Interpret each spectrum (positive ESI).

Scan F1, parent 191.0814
strong (>30%): 191.0813 [C10H11N2O2+ precursor] 147.0552 [C8H7N2O+ loss of C2H4O]
medium (5-30%): 173.0708 [C10H9N2O+ loss of H2O] 145.1010
weak (<5%): 173.0958 163.1116 163.0753 145.0647 131.0855 117.0700 [C9H9+ loss of CH2N2O2]
Annotation: Ion C10H11N2O2+, likely [M+H]+ of C10H10N2O2; structure open. (p = 0.90). Elutes at 179 s.
Possible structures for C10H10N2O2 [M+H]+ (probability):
- 10% 3-(2-Hydroxyethyl)quinazolin-4(3H)-one, O=c1c2ccccc2ncn1CCO
- 5% 2-[(1S)-1-hydroxyethyl]-1H-quinazolin-4-one, CC(O)c1nc(O)c2ccccc2n1
- 85% other

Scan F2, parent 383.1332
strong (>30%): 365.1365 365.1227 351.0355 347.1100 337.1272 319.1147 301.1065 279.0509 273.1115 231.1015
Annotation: Ion C18H23O9+, likely [M+H]+ of C18H22O9; structure open. Elutes at 180 s.

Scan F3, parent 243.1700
strong (>30%): 243.1688 [C12H23N2O3+ precursor] 197.1287 [C10H17N2O2+ loss of C2H6O] 172.1331 [C9H18NO2+ loss of C3H5NO] 130.0863 [C6H12NO2+] 126.1278 [C8H16N+] 86.0969 [C5H12N+]
medium (5-30%): 197.0809 132.1020 [C6H14NO2+] 123.0806 [C8H11O+] 84.0449 [C4H6NO+]
Annotation: Ion formula probably C12H23N2O3+. Class: Carboxylic acids and derivatives. (p = 0.63). Elutes at 180 s.

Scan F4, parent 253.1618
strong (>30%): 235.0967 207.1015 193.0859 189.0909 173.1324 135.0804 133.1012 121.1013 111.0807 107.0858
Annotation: Fragments with one fitting formula: 135.0804 C9H11O+, 133.1012 C10H13+, 121.1013 C9H13+, 111.0807 C7H11O+, 107.0858 C8H11+. Elutes at 190 s.

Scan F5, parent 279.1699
strong (>30%): 86.0969 [C5H12N+]
medium (5-30%): 279.1702 [C15H23N2O3+ precursor] 261.1234 247.1325 219.1378 [C14H19O2+ loss of CH4N2O] 166.0862 [C9H12NO2+]
weak (<5%): 247.1157 233.1168 [C14H17O3+ loss of CH6N2] 120.0809 [C8H10N+] 69.0705 [C5H9+]
Annotation: [M+H]+ of C15H22N2O3; a weak lead is H-Leu-Phe-OH, CC(C)CC(N)C(=O)NC(Cc1ccccc1)C(=O)O or something close to it. Class: Carboxylic acids and derivatives. (p = 0.57). Elutes at 193 s.
Possible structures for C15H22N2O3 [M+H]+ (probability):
- 26% H-Leu-Phe-OH, CC(C)CC(N)C(=O)NC(Cc1ccccc1)C(=O)O
- 7% H-Ile-Phe, CCC(C)C(N)C(=O)NC(Cc1ccccc1)C(=O)O
- 67% other

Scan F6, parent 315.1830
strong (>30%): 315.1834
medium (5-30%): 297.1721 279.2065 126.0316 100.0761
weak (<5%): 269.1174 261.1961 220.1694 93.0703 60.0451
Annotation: Precursor loses HCl to 279.2065. Fragments with one fitting formula: 100.0761 C5H10NO+, 93.0703 C7H9+. Elutes at 200 s.

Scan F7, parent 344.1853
strong (>30%): 344.1854 [C20H26NO4+ precursor] 148.1120 [C10H14N+]
medium (5-30%): 86.0970 [C5H12N+]
weak (<5%): 327.1065 326.1235 309.1331 309.0968 185.1648 72.0814 [C4H10N+]
Annotation: Ion formula probably C20H26NO4+. (p = 0.83). Elutes at 204 s.

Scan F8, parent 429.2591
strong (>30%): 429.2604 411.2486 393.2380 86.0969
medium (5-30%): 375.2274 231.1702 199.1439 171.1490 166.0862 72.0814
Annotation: Ion C21H37N2O7+, likely [M+H]+ of C21H36N2O7; structure open. Elutes at 207 s.

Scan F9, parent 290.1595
strong (>30%): 227.1275 [C12H19O4+ loss of CH5NO2] 169.0858 [C9H13O3+]
medium (5-30%): 273.1333 [C13H21O6+ loss of NH3] 185.1171 [C10H17O3+] 167.1065 [C10H15O2+] 139.1116 [C9H15O+] 127.0754 [C7H11O2+] 109.0651 [C7H9O+] 101.0600 [C5H9O2+] 86.0969
Annotation: Ion C13H24NO6+, likely [M+NH4]+ of C13H20O6; structure open. (p = 0.89). Elutes at 212 s.
Possible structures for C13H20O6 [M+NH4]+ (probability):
- 5% 6,8-dioxotridecanedioic acid, O=C(O)CCCCC(=O)CC(=O)CCCCC(=O)O
- 3% CCC1CC(=O)OC(C)CC(=O)OC(C)CC(=O)O1
- 3% CC(C)(CC(=O)CC(=O)CC(C)(C)C(=O)O)C(=O)O (in silico)
- 89% other

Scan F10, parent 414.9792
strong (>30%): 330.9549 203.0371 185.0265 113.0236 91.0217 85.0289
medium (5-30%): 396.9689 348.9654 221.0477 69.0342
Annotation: Precursor loses H2O to 396.9689. Fragments with one fitting formula: 113.0236 C5H5O3+, 85.0289 C4H5O2+. Elutes at 219 s.

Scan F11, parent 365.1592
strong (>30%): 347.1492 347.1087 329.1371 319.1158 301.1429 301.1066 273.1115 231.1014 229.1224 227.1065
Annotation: Ion C19H25O7+, likely [M+H]+ of C19H24O7; structure open. Elutes at 224 s.

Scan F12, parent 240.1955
strong (>30%): 240.1956 [C14H26NO2+ precursor] 222.2047 172.1331 [C9H18NO2+ loss of C5H8] 104.0710 [C4H10NO2+] 69.0705 [C5H9+]
medium (5-30%): 170.1175 [C9H16NO2+ loss of C5H10] 166.1419 116.0709 [C5H10NO2+] 87.0446 [C4H7O2+] 86.0606 [C4H8NO+]
Annotation: Ion C14H26NO2+, likely [M+H]+ of C14H25NO2; structure open. (p = 0.82). Elutes at 238 s.
Possible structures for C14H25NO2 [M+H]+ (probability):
- 11% CC(C)=CCN(CC=C(C)C)CCCC(=O)O (in silico)
- 89% other

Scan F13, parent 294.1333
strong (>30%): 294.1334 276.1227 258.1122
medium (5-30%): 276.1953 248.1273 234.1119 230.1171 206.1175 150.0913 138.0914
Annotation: Ion C15H20NO5+, likely [M+H]+ of C15H19NO5; structure open. Elutes at 250 s.

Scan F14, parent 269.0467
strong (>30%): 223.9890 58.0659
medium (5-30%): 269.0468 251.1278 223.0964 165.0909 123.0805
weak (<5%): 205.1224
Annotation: Ion formula probably C12H16BrN2+. The selected precursor is its M+2 isotope peak. (p = 0.64). Elutes at 258 s.

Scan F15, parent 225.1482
strong (>30%): 225.1483 [C13H21O3+ precursor] 183.1379 [C11H19O2+ loss of C2H2O] 167.1066 [C10H15O2+ loss of C3H6O] 99.0444 [C5H7O2+]
medium (5-30%): 207.1854 207.1379 [C13H19O2+ loss of H2O] 165.1273 [C11H17O+ loss of C2H4O2] 123.0806 [C8H11O+] 109.0651 [C7H9O+] 107.0858 [C8H11+]
Annotation: Ion C13H21O3+, likely [M+H]+ of C13H20O3; structure open. (p = 0.83). Elutes at 258 s.

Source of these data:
Source given for the study: environmental samples
Instrument: QExactive+
Study design: Interlaboratory ring trial of non-targeted LC-MS/MS of dissolved organic matter (DOM). Seawater DOM extract was mixed with different amounts of Synechococcus algal extract and spiked with standards, and this data set comes from one laboratory. The design supports comparing sample types with differing algal extract proportions.
Sample metadata: treatment: DOM plus high algal extract (45 ug); material: seawater DOM extract (SPE PPL) mixed with algal extract
Study: DOM LCMS Interlab Ring Trial - Lab 9
Keywords: Interlab DOM LCMS ring trial
MassIVE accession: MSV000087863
